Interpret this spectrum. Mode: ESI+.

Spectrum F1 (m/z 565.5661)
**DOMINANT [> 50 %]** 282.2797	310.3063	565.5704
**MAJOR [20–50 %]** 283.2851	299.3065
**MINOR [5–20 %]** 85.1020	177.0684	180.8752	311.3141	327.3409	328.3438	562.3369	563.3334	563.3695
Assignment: Best ion formula, uncertain: C36H73N2O2+. Retention time: 749 s.

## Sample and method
Sample origin: Mus musculus
Instrument: maXis
Sample: material: urine; treatment: saline, no Streptococcus
Title: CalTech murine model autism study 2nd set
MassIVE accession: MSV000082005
